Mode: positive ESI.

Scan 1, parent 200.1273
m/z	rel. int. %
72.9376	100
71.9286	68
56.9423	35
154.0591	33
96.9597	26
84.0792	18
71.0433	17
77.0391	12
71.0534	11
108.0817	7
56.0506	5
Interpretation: By mass alone: 108.0817 C7H10N+, 56.0506 C3H6N+. No formula scored well. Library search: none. Elutes at 22.8 min.

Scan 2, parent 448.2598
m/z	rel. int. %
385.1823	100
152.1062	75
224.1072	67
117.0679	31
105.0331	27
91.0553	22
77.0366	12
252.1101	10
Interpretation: Ion formula probably C27H34N3O3+. Elutes at 22.8 min.
Annotated peaks: m/z 224.1072 C15H14NO+; m/z 152.1062 C9H14NO+; m/z 105.0331 C7H5O+; m/z 91.0553 C7H7+

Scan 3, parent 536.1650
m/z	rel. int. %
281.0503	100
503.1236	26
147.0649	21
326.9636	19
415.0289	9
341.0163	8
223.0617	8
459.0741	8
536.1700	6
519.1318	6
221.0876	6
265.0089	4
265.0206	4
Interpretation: Reads as siloxane background ion. Elutes at 22.9 min.

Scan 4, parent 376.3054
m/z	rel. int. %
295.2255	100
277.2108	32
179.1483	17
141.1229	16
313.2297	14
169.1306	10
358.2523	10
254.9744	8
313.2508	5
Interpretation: Ion formula probably C20H42NO5+. This spectrum alone may not be enough to confirm it. Elutes at 22.9 min.
Annotated peaks: m/z 295.2255 C18H31O3+

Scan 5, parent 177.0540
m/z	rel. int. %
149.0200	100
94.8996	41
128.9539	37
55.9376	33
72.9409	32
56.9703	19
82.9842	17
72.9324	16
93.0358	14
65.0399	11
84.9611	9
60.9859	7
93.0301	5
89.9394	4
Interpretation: Ion C10H9O3+, likely [M+H]+ of C10H8O3; structure open. Much of the strong signal is not assigned to this ion. Elutes at 23.0 min.

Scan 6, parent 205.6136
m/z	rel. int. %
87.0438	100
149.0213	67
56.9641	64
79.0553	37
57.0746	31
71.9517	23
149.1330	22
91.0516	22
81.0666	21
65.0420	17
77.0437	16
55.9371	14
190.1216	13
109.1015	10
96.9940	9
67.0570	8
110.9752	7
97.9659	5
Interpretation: No formula scored well. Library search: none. Elutes at 23.2 min.

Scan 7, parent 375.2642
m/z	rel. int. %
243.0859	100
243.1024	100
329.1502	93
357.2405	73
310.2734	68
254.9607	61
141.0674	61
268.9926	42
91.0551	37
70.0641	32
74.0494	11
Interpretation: Ion formula probably C22H35N2O3+. A better scan would help confirm this. Much of the strong signal is not assigned to this ion. Elutes at 23.0 min.

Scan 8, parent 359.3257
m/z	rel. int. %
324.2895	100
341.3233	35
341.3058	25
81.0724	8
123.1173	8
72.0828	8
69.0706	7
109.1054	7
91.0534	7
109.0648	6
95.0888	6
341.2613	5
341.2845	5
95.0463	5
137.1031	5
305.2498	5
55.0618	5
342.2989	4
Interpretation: Ion C20H43N2O3+, likely [M+H]+ of C20H42N2O3; structure open. A better scan would help confirm this. Elutes at 22.8 min.
Annotated peaks: m/z 342.2989 C20H40NO3+; m/z 324.2895 C20H38NO2+; m/z 123.1173 C9H15+; m/z 109.0648 C7H9O+; m/z 91.0534 C7H7+; m/z 69.0706 C5H9+
Structure candidates for C20H42N2O3 [M+H]+, most likely first: NCCCCNC(=O)CCCCCCCCC(O)CCCCCCO (in silico), p=6%; NCCCCNC(=O)CCCCCCCC(O)CCCCCCCO (in silico), p=5%; none of these, p=89%

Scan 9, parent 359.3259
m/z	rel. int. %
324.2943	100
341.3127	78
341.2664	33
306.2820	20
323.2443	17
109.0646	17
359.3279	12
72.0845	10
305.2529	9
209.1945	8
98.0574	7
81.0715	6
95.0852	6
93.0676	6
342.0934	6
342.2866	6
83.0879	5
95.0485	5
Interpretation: Composition C20H43N2O3+; not identified further. A better scan would help confirm this. Much of the strong signal is not assigned to this ion. Elutes at 22.8 min.

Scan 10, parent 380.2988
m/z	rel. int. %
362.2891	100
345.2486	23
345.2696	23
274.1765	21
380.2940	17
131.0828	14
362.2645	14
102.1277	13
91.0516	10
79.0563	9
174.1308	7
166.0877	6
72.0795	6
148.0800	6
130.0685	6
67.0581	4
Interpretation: Composition C22H39N2O3+; not identified further. The selected precursor is its M+1 isotope peak. Elutes at 22.8 min.

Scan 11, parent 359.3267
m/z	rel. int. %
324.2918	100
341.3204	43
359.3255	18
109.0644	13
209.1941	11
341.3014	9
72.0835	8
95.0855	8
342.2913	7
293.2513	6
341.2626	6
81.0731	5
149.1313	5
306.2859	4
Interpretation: Ion C20H43N2O3+, likely [M+H]+ of C20H42N2O3; structure open. A better scan would help confirm this. Elutes at 22.9 min.
Annotated peaks: m/z 359.3255 precursor; m/z 324.2918 C20H38NO2+; m/z 109.0644 C7H9O+; m/z 95.0855 C7H11+
Structure candidates for C20H42N2O3 [M+H]+, most likely first: NCCCCNC(=O)CCCCCCCCC(O)CCCCCCO (in silico), p=6%; NCCCCNC(=O)CCCCCCCC(O)CCCCCCCO (in silico), p=5%; none of these, p=89%

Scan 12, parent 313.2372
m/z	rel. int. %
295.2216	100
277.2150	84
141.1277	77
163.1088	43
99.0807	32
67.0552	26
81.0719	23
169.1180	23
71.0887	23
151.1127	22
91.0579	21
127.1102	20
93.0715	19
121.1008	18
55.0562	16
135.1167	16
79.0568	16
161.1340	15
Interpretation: By mass alone: 151.1127 C10H15O+, 135.1167 C10H15+, 121.1008 C9H13+, 67.0552 C5H7+. No formula scored well. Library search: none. Elutes at 22.8 min.

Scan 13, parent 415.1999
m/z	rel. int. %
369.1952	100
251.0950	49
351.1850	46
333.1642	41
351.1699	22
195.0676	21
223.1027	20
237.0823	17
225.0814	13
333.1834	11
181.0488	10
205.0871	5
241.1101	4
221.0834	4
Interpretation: Precursor loses CH2O2 to 369.1952, CH2O2 + H2O to 351.1850. Tentative formulas, best first: C18H31N4O5S+ 0.16. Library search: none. Elutes at 22.9 min.

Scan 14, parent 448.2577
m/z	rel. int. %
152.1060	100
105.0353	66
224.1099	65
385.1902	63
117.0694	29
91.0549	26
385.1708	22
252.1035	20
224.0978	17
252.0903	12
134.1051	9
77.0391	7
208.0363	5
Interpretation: Ion formula probably C27H34N3O3+. Elutes at 22.8 min.
Annotated peaks: m/z 385.1902 C25H25N2O2+; m/z 252.1035 C16H14NO2+; m/z 252.0903 C15H12N2O2+•; m/z 152.1060 C9H14NO+; m/z 117.0694 C9H9+; m/z 91.0549 C7H7+; m/z 77.0391 C6H5+

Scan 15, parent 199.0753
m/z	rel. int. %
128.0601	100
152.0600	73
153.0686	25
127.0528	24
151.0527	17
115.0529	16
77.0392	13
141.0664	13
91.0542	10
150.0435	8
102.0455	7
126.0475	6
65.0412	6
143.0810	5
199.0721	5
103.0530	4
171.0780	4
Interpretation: By mass alone: 91.0542 C7H7+, 77.0392 C6H5+. No formula scored well. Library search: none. Elutes at 23.1 min.

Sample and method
Source given for the study: vinegar
MS platform: Agilent 5977B,  TripleTOF5600
This injection: material: commercial vinegar
Title: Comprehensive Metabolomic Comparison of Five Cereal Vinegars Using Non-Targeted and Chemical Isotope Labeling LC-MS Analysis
